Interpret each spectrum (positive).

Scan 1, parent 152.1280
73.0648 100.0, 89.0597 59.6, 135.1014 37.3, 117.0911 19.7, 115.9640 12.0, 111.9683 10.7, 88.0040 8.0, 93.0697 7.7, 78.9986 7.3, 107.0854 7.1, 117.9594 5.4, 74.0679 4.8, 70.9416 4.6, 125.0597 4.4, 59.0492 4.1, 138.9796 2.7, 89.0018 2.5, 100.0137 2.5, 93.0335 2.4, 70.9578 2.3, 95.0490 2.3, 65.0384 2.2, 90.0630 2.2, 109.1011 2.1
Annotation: [M+NH4]+ of C6H14O3; best candidate, uncertain: 2-(2-Ethoxyethoxy)ethanol, CCOCCOCCO. Likely class: Organooxygen compounds. Elutes at 9.1 min.
Chance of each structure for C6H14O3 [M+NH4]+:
- 2-(2-Ethoxyethoxy)ethanol, CCOCCOCCO 0.65
- none of these 0.35
Peak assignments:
- 59.0492: C3H7O+
- 73.0648: C4H9O+
- 89.0597: C4H9O2+
- 117.0911: C6H13O2+
- 135.1014: C6H15O3+

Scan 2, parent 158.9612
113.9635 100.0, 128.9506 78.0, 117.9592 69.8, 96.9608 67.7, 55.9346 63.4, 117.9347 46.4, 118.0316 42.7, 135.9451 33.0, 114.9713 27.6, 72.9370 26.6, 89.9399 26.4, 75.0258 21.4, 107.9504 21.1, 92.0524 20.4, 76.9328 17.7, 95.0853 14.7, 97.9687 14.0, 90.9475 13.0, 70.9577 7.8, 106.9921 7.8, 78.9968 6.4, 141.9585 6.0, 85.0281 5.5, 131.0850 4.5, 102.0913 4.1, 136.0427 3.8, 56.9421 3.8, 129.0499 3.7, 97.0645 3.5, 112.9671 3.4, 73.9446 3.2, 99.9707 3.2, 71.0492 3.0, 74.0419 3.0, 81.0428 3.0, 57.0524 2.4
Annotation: Reads as inorganic or metal-containing ion. Elutes at 8.9 min.

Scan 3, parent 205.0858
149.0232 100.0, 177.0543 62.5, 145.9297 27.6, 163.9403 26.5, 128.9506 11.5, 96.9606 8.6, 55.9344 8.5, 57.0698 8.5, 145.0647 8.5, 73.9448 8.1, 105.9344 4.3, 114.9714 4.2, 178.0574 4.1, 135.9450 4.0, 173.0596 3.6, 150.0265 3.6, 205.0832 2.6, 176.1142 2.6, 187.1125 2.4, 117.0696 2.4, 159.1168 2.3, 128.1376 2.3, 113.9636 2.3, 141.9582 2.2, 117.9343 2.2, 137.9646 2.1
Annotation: Best ion formula, uncertain: C12H13O3+. Elutes at 9.1 min.
Chance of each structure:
- Monobutyl phthalate, CCCCOC(=O)c1ccccc1C(=O)O as [M+H-H2O]+ 0.20
- spiro[2H-1-benzofuran-6,1'-cyclobutane]-2-carboxylic acid, O=C(O)C1C=C2C=CC3(C=C2O1)CCC3 as [M+H]+ 0.09
- Diethyl phthalate, CCOC(=O)c1ccccc1C(=O)OCC as [M+H-H2O]+ 0.09
- ethyl 4-prop-2-enoylbenzoate, C=CC(=O)c1ccc(C(=O)OCC)cc1 as [M+H]+ 0.03
- none of these 0.59
Peak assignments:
- 57.0698: C4H9+
- 145.0647: C10H9O+
- 149.0232: C8H5O3+
- 177.0543: C10H9O3+

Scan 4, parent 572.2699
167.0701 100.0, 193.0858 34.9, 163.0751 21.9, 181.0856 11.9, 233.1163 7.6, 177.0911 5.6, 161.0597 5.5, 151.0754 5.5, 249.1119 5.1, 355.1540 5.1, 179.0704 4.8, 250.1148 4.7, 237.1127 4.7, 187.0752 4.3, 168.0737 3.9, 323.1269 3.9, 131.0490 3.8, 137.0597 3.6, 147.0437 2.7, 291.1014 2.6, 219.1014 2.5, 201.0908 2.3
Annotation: [M+NH4]+ of C27H38O12; a weak lead is Ssioriside, COc1cc(CC(CO)C(COC2OCC(O)C(O)C2O)Cc2cc(OC)c(O)c(OC)c2)cc(OC)c1O or something close to it. Likely class: Lignan glycosides. Elutes at 8.8 min.
Chance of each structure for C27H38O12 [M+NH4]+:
- Ssioriside, COc1cc(CC(CO)C(COC2OCC(O)C(O)C2O)Cc2cc(OC)c(O)c(OC)c2)cc(OC)c1O 0.68
- none of these 0.32
Peak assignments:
- 151.0754: C9H11O2+
- 161.0597: C10H9O2+
- 163.0751: C10H11O2+
- 167.0701: C9H11O3+
- 177.0911: C11H13O2+
- 179.0704: C10H11O3+
- 181.0856: C10H13O3+
- 187.0752: C12H11O2+
- 193.0858: C11H13O3+
- 233.1163: C14H17O3+
- 237.1127: C13H17O4+
- 249.1119: C14H17O4+

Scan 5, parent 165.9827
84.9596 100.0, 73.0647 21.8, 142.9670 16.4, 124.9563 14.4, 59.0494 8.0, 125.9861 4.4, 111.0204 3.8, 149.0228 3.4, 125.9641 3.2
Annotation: Reads as inorganic or metal-containing ion. Elutes at 8.9 min.

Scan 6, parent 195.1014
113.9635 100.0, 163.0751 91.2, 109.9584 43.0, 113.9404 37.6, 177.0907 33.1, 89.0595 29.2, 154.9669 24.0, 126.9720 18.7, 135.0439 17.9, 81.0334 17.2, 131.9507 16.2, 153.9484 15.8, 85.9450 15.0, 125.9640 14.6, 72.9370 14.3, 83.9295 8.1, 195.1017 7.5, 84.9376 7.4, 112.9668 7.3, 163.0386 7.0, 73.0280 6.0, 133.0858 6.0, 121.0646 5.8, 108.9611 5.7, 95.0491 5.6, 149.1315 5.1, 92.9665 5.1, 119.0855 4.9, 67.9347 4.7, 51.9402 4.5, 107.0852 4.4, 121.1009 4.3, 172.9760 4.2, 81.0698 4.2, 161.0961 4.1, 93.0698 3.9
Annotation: C11H15O3+; most likely C11H14O3 as [M+H]+. No structure assigned. Much of the strong signal is not assigned to this ion. Elutes at 8.9 min.

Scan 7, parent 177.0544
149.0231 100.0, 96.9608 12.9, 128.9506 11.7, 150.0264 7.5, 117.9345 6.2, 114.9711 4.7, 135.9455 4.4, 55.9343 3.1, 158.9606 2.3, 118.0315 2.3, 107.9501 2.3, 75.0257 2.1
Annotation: [M+H-H2O]+ of C10H10O4; probably Monoethyl phthalate, CCOC(=O)c1ccccc1C(=O)O or a near isomer. Elutes at 9.1 min.
Chance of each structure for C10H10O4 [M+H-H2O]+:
- Monoethyl phthalate, CCOC(=O)c1ccccc1C(=O)O 0.26
- none of these 0.74
Peak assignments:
- 149.0231: C8H5O3+

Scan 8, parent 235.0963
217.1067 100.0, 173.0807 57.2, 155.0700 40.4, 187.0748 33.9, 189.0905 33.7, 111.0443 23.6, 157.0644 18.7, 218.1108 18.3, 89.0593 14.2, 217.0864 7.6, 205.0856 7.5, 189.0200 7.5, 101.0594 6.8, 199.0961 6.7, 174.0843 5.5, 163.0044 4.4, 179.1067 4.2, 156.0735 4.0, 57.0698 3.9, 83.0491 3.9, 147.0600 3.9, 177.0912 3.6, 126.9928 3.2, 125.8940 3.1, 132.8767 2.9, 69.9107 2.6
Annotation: C13H15O4+; most likely C13H14O4 as [M+H]+. No structure assigned. Elutes at 9.1 min.

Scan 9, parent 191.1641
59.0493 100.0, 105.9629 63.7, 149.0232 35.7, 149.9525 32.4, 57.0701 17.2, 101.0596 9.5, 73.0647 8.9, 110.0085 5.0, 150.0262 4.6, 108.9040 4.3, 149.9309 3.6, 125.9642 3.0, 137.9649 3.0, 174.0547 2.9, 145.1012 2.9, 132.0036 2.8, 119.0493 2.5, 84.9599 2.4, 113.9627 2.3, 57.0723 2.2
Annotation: C10H23O3+; most likely C10H22O3 as [M+H]+. No structure assigned. Much of the strong signal is not assigned to this ion. Elutes at 8.9 min.

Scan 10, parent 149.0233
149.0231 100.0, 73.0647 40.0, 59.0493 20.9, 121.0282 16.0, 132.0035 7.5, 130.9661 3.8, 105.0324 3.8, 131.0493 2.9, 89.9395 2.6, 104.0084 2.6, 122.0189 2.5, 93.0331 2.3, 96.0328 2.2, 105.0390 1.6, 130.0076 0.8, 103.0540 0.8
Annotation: Ion formula C8H5O3+; adduct and structure open. This scan alone may not settle the call. Elutes at 8.9 min.

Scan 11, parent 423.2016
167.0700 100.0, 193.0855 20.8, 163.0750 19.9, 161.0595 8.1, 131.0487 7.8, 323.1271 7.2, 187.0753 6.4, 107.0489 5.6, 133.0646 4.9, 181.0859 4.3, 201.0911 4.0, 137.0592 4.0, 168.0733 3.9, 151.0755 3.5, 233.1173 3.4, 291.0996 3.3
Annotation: [M+H]+ of C22H30O8; best candidate, uncertain: 5,5'-Dimethoxysecoisolariciresinol, COc1cc(CC(CO)C(CO)Cc2cc(OC)c(O)c(OC)c2)cc(OC)c1O. Likely class: Dibenzylbutane lignans. Elutes at 8.8 min.
Chance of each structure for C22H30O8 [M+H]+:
- 5,5'-Dimethoxysecoisolariciresinol, COc1cc(CC(CO)C(CO)Cc2cc(OC)c(O)c(OC)c2)cc(OC)c1O 0.55
- COc1cc(CC(O)C(O)CC(O)CCc2cc(OC)c(O)c(OC)c2)ccc1O 0.04
- none of these 0.41
Peak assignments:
- 107.0489: C7H7O+
- 131.0487: C9H7O+
- 133.0646: C9H9O+
- 161.0595: C10H9O2+
- 163.0750: C10H11O2+
- 167.0700: C9H11O3+
- 181.0859: C10H13O3+
- 187.0753: C12H11O2+
- 193.0855: C11H13O3+
- 323.1271: C20H19O4+

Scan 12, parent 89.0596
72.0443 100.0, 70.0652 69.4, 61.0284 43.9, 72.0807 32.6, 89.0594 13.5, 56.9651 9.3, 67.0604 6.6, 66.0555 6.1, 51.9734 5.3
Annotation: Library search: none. No confident formula. Losses from the precursor: C2H4 to 61.0284. Low-mass fragments fit 61.0284 C2H5O2+. Elutes at 8.9 min.

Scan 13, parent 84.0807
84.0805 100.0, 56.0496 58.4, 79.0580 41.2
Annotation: Ion formula C5H10N+; adduct and structure open. This scan alone may not settle the call. Elutes at 8.9 min.
Chance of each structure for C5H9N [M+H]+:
- Pentanenitrile, CCCCC#N 0.14
- 2-Methylbutyronitrile, CCC(C)C#N 0.03
- none of these 0.83
Peak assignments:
- 56.0496: C3H6N+
- 84.0805: precursor

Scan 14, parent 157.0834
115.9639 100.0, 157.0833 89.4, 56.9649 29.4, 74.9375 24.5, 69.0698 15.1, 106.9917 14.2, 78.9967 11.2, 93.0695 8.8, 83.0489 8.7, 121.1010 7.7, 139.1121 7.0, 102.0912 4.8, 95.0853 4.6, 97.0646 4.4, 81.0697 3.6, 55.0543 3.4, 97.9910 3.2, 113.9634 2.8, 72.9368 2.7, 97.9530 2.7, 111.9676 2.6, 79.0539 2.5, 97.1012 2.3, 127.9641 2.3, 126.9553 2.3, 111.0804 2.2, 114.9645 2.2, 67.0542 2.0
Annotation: Best ion formula, uncertain: C6H14NaO3+. This scan alone may not settle the call. Much of the strong signal is not assigned to this ion. Elutes at 9.1 min.

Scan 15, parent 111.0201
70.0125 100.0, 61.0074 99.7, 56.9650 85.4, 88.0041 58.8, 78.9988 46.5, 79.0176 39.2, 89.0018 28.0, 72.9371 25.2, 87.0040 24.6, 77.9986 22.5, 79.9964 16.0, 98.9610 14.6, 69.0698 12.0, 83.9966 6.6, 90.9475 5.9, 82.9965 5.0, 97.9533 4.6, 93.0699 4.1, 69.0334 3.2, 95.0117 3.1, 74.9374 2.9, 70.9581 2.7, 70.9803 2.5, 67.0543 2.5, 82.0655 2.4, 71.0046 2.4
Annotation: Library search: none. No confident formula. Elutes at 8.9 min.

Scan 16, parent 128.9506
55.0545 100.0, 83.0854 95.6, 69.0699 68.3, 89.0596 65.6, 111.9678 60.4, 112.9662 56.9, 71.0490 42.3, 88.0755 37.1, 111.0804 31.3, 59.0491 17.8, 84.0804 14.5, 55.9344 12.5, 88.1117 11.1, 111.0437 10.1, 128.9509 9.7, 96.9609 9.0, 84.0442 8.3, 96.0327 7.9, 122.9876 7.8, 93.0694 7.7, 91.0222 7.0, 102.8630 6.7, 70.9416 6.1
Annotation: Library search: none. No confident formula. Elutes at 9.0 min.

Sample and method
Organisms in the study include: Aspergillaceae sp., Meruliaceae sp.
Mass spectrometer: Q Exactive Plus
Material: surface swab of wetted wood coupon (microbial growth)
Extract: ethanol swab extract
Method: reverse phase LC-MS/MS, Q Exactive Plus
Study: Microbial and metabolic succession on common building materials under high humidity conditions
